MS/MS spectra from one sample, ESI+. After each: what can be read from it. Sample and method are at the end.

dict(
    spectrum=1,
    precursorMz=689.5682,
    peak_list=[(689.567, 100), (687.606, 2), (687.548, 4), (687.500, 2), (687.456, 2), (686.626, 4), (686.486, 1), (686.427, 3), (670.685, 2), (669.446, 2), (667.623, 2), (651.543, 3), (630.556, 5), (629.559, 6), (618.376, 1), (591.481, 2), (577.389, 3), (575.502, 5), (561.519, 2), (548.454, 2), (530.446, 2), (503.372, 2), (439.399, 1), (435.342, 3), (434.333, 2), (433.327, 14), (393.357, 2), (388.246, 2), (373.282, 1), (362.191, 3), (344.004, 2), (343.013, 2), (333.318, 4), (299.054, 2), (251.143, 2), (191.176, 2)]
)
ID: Ion formula probably C41H78NaO6+. Eluted at 11.9 min.

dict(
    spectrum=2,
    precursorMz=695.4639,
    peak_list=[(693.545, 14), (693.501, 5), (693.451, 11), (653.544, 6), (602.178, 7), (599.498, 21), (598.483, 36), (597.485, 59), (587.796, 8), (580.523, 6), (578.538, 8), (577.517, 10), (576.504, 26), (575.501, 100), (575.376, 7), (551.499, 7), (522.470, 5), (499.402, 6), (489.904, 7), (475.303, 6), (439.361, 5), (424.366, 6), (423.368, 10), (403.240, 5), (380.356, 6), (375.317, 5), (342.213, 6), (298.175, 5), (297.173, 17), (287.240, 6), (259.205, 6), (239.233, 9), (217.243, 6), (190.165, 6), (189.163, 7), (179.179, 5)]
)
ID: Likely the lipid PA 34:2 (C37H69O8P, [M+Na]+). This scan alone may not settle the call. (p = 0.71). Eluted at 12.1 min.
Peaks:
- 179.179 C13H23+
- 189.163 C14H21+
- 259.205 C18H27O+
- 575.501 C35H68NaO4+
- 597.485 C37H66NaO4+ (loss of H3PO4)
- 599.498 C37H68NaO4+ (loss of HO4P)

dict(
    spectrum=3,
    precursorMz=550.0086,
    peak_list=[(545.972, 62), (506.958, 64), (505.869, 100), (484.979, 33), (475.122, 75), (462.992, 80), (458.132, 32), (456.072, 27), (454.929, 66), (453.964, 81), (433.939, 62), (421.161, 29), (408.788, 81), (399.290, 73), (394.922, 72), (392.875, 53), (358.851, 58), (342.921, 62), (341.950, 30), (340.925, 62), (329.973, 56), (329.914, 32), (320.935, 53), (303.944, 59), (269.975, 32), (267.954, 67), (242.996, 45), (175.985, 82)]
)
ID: Reads as inorganic or metal-containing ion. (p = 0.65). Eluted at 12.8 min.

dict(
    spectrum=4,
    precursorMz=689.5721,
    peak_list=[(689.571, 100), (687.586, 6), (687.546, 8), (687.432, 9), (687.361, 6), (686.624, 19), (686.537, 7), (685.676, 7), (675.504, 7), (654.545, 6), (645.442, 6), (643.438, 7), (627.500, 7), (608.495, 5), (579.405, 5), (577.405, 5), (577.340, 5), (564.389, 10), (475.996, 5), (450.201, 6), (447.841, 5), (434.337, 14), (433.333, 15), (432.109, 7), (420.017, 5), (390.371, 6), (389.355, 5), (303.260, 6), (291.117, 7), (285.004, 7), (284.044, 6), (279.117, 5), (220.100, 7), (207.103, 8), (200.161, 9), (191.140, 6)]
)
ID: Ion formula probably C43H77O6+. Eluted at 11.9 min.

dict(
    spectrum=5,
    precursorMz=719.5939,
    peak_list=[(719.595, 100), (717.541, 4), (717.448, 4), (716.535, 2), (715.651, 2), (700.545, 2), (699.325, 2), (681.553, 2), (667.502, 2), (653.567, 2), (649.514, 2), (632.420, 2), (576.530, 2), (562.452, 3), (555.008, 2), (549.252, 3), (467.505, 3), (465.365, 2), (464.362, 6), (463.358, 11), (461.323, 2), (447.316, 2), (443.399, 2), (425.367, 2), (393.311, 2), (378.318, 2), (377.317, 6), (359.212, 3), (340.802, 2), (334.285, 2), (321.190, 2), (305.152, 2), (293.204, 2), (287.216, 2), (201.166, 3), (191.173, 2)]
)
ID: Ion formula probably C46H80NaO4+. This scan alone may not settle the call. Eluted at 11.6 min.

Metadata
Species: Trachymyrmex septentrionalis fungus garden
Instrument: maXis
Study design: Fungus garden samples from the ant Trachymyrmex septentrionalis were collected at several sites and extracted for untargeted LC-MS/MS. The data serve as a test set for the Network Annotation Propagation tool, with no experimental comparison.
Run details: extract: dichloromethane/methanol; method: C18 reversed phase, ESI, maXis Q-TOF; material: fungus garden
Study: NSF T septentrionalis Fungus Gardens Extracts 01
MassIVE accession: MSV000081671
